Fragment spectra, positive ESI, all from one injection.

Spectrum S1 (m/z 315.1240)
m/z 149.0600 intensité 100 "C9H9O2+ (*CCOC(=O)c1ccccc1)" / m/z 105.0337 intensité 16 "C7H5O+ benzoyl" / m/z 150.0634 intensité 10 / m/z 137.0460 intensité 4
m/z 174.9917 intensité 3
[M+H]+ of C18H18O5, probably Diethylene glycol dibenzoate, O=C(OCCOCCOC(=O)c1ccccc1)c1ccccc1. Confidence 0.84. Retention 24 s.
Possible structures for C18H18O5 [M+H]+ (probability): Diethylene glycol dibenzoate, O=C(OCCOCCOC(=O)c1ccccc1)c1ccccc1: 0.84; none of these: 0.16

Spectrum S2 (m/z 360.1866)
m/z 85.0286 intensité 100 "C4H5O2+" / m/z 145.0497 intensité 79 "C6H9O4+" / m/z 127.0392 intensité 47 "C6H7O3+" / m/z 163.0757 intensité 35 "C10H11O2+"
m/z 105.0337 intensité 19 "C7H5O+" / m/z 97.0286 intensité 19 "C5H5O2+" / m/z 163.0605 intensité 18 "C6H11O5+" / m/z 91.0391 intensité 10 "C3H7O3+"
m/z 69.0339 intensité 8 "C4H5O+" / m/z 109.0287 intensité 7 "C6H5O2+" / m/z 149.0598 intensité 6 "C9H9O2+" / m/z 146.0535 intensité 6
m/z 99.0443 intensité 6 "C5H7O2+" / m/z 73.0287 intensité 6 "C3H5O2+" / m/z 164.0782 intensité 6 / m/z 61.0289 intensité 3
Likely formula C13H26O10 ([M+NH4]+, ion C13H30NO10+). This scan alone may not settle the call. Confidence 0.75. Retention 25 s.

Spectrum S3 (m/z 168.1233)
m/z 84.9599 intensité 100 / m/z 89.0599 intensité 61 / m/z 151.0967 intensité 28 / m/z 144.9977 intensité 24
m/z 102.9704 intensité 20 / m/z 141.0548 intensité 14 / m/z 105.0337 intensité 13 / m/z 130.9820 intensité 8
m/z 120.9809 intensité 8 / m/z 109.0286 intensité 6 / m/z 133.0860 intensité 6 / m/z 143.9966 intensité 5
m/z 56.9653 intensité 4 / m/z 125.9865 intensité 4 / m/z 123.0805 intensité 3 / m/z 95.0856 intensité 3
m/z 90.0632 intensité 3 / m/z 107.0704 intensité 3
The ion is C6H18NO4+. Some main peaks are unassigned, so the spectrum may be mixed. Retention 26 s.

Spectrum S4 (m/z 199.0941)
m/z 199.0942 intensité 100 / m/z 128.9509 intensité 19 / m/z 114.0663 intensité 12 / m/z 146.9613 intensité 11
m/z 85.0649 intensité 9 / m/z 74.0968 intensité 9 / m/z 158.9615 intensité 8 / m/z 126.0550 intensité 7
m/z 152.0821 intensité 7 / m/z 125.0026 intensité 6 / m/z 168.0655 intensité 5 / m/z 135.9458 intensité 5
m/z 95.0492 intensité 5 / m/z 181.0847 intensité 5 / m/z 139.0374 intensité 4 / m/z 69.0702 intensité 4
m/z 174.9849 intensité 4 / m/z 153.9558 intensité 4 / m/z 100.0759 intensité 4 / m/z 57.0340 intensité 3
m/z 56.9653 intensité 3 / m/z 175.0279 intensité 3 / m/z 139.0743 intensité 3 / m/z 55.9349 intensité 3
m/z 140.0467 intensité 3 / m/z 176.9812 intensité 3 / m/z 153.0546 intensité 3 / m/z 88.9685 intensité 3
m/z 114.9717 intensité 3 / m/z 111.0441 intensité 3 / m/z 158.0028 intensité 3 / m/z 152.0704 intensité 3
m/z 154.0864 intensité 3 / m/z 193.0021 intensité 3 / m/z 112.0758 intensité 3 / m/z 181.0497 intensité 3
Ion formula probably C8H16NaO4+. This scan alone may not settle the call. Retention 27 s.

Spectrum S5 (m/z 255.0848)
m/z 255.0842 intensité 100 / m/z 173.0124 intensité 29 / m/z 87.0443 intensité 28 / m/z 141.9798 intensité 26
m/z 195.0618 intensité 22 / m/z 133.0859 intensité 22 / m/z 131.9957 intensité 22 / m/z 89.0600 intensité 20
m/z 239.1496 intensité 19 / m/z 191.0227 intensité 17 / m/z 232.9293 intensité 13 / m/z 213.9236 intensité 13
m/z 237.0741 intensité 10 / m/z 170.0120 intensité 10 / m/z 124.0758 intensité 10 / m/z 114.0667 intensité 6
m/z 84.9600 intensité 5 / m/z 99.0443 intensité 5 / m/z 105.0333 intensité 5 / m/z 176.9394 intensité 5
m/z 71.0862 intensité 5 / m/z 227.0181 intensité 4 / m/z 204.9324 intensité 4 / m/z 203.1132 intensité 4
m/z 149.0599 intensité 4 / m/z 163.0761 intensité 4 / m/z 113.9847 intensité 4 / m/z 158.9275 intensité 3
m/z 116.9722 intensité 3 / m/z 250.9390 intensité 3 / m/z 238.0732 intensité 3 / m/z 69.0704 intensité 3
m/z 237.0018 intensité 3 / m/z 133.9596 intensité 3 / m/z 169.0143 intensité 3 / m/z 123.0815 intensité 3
Losses from the precursor: H2O to 237.0741, C2H8NO4P to 114.0667. By mass alone: 123.0815 C8H11O+, 89.0600 C4H9O2+, 87.0443 C4H7O2+, 71.0862 C5H11+, 69.0704 C5H9+. Retention 29 s.

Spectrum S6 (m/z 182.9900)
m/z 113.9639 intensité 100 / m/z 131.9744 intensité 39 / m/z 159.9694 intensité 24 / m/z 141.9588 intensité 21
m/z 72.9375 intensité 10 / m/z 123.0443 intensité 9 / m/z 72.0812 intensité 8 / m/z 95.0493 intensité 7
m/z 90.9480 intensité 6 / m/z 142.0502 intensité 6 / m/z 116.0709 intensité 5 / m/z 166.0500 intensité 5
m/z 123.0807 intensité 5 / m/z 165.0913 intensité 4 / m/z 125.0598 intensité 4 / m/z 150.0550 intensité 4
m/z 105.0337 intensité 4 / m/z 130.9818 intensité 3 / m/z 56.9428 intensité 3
Likely inorganic or metal-containing ion. Confidence 0.80. Retention 28 s.

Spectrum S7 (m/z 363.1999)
m/z 363.1997 intensité 100 "precursor" / m/z 161.0189 intensité 18 "C5H4N3NaO2+•" / m/z 57.0704 intensité 8 "C4H9+" / m/z 149.0238 intensité 6 "C8H5O3+"
m/z 173.0125 intensité 3 / m/z 247.0492 intensité 3 / m/z 140.0684 intensité 3 "C5H11NNaO2+" / m/z 191.0224 intensité 2
m/z 189.0133 intensité 2 / m/z 231.0836 intensité 2 / m/z 268.8621 intensité 2 / m/z 262.1228 intensité 2
m/z 85.0289 intensité 1 "C4H5O2+" / m/z 105.8665 intensité 1 / m/z 307.3039 intensité 1 / m/z 113.1426 intensité 1
m/z 85.0643 intensité 1 "C5H9O+" / m/z 219.0840 intensité 1 "C8H12N4NaO2+" / m/z 65.9882 intensité 1
Tentatively prolylprolyllysine, NCCCCC(NC(=O)C1CCCN1C(=O)C1CCCN1)C(=O)O or a related isomer (C16H28N4O4, [M+Na]+). Another ion of the same compound would help confirm this. Confidence 0.51. Retention 29 s.

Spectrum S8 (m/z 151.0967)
m/z 89.0599 intensité 100 "C4H9O2+" / m/z 128.0193 intensité 8 / m/z 90.0632 intensité 6 / m/z 122.0195 intensité 5
m/z 106.0370 intensité 4 / m/z 151.0962 intensité 3 "precursor" / m/z 100.0244 intensité 3 / m/z 107.0704 intensité 3
Likely formula C6H14O4 ([M+H]+, ion C6H15O4+). This scan alone may not settle the call. Confidence 0.87. Retention 25 s.
Possible structures for C6H14O4 [M+H]+ (probability): Triethylene glycol, OCCOCCOCCO: 0.29; 1,2-bis(methoxymethoxy)ethane, COCOCCOCOC: 0.03; none of these: 0.68

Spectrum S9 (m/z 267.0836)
m/z 267.0834 intensité 100 "precursor" / m/z 136.0618 intensité 41 / m/z 73.0288 intensité 21 "C3H5O2+" / m/z 89.0600 intensité 21 "C4H9O2+"
m/z 207.0736 intensité 13 / m/z 133.0860 intensité 9 "C6H13O3+" / m/z 99.0443 intensité 4 "C5H7O2+" / m/z 177.0549 intensité 4 "C10H9O3+"
m/z 197.0286 intensité 3 / m/z 105.0336 intensité 3 "C7H5O+" / m/z 85.0284 intensité 3 "C4H5O2+" / m/z 117.0549 intensité 3 "C5H9O3+"
m/z 193.0851 intensité 3 "C11H13O3+" / m/z 69.0339 intensité 2 "C4H5O+" / m/z 95.0490 intensité 2 "C6H7O+" / m/z 209.1171 intensité 2
m/z 239.1479 intensité 2 / m/z 215.0547 intensité 2 "C9H11O6+" / m/z 135.0039 intensité 2 / m/z 87.0442 intensité 2 "C4H7O2+"
m/z 84.9598 intensité 2 / m/z 173.0124 intensité 2 / m/z 71.0496 intensité 2 "C4H7O+" / m/z 113.9635 intensité 2
m/z 98.9845 intensité 2 / m/z 95.0857 intensité 2 "C7H11+" / m/z 85.0646 intensité 2 "C5H9O+" / m/z 59.9413 intensité 2
Ion formula probably C11H16NaO6+. Confidence 0.65. Retention 28 s.

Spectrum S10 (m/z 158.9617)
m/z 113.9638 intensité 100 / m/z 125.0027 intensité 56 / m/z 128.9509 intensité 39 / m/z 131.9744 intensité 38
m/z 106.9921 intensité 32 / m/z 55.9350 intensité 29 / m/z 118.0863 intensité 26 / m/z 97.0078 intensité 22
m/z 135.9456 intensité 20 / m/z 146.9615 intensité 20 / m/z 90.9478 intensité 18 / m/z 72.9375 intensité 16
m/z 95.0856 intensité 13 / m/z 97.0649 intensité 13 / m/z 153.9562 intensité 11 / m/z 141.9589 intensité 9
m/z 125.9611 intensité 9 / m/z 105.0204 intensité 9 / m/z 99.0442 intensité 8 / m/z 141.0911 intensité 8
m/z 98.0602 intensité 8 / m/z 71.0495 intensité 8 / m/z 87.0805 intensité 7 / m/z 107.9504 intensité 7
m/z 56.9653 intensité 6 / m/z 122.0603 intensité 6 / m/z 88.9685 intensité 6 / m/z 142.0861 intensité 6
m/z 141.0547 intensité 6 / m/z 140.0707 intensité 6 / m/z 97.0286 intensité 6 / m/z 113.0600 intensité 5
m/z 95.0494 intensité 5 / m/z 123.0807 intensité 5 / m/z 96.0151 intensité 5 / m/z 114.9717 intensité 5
Likely inorganic or metal-containing ion. Confidence 0.80. Retention 27 s.

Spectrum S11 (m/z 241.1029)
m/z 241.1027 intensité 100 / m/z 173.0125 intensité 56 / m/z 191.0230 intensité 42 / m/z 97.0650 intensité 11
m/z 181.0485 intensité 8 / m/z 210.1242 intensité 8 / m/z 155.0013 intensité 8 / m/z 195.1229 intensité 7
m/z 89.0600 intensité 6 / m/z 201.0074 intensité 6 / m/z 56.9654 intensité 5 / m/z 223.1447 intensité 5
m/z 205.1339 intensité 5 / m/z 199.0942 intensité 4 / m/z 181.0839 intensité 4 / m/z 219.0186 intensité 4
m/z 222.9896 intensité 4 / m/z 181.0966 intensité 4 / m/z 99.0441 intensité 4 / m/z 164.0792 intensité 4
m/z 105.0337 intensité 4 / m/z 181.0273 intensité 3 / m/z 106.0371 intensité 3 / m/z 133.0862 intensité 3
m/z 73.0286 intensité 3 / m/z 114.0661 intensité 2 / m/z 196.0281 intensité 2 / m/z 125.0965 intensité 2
By mass alone: 73.0286 C3H5O2+. Retention 28 s.

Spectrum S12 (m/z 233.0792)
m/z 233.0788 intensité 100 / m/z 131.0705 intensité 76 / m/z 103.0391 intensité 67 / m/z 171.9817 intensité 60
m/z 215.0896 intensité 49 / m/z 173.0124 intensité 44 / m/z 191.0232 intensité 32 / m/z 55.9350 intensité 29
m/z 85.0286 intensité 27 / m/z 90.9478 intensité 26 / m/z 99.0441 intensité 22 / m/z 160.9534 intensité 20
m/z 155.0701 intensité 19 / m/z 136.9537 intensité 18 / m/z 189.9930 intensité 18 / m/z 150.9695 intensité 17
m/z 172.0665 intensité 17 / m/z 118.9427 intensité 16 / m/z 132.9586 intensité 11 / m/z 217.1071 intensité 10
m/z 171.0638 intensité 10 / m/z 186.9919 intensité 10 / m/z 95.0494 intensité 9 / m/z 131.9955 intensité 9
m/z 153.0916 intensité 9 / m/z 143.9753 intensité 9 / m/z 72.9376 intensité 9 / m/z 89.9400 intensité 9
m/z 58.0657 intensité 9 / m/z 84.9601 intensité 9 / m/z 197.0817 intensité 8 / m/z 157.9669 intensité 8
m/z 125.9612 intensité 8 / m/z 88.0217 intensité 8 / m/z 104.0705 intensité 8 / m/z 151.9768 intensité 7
By mass alone: 104.0705 C4H10NO2+, 103.0391 C4H7O3+, 85.0286 C4H5O2+, 58.0657 C3H8N+. Retention 28 s.

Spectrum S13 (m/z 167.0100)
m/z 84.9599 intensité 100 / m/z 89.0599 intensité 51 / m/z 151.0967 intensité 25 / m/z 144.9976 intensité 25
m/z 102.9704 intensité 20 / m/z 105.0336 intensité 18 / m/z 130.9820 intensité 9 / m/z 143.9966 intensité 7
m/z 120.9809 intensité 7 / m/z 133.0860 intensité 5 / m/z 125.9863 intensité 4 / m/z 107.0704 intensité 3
Likely inorganic or metal-containing ion. Confidence 0.80. Retention 25 s.

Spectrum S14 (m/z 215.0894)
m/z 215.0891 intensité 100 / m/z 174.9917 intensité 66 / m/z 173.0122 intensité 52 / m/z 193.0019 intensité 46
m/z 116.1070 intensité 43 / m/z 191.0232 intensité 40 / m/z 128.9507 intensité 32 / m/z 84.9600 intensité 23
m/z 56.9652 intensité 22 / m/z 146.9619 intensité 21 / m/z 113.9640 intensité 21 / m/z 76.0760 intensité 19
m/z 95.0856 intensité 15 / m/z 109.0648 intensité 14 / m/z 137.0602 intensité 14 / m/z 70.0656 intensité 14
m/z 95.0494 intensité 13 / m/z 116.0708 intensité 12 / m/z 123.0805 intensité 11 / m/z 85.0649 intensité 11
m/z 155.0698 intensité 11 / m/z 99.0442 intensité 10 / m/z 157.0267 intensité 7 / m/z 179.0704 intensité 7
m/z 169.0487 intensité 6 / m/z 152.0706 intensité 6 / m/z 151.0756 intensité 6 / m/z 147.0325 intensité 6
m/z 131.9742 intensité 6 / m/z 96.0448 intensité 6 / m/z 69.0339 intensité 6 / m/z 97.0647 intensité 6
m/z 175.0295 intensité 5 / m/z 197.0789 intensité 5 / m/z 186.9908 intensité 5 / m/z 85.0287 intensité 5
By mass alone: 76.0760 C3H10NO+, 70.0656 C4H8N+. Retention 26 s.

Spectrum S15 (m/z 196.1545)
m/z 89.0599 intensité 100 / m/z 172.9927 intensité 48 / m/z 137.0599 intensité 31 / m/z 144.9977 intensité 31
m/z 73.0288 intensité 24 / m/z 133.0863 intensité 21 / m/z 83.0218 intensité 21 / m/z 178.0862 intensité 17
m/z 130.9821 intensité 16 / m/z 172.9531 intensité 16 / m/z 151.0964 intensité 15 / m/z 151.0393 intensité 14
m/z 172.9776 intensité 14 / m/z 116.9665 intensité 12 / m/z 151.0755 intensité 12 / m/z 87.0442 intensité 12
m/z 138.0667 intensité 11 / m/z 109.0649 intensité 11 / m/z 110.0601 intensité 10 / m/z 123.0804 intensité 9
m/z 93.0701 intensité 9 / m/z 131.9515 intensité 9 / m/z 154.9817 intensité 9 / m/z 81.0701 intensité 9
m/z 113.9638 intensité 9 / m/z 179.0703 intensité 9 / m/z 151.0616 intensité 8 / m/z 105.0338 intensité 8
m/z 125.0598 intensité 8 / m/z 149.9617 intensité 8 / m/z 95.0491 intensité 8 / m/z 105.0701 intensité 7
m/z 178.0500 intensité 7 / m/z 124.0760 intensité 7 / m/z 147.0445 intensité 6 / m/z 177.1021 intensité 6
Ion formula probably C8H22NO4+. Retention 25 s.

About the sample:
Species: Homo sapiens
Mass spectrometer: Q Exactive
Study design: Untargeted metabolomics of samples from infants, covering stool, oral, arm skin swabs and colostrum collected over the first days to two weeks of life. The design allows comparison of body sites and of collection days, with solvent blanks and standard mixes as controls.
This injection: extract: ethanol-water (9:1); time: day 3; material: oral cavity swab; method: C18 reverse phase, positive ESI, Q Exactive
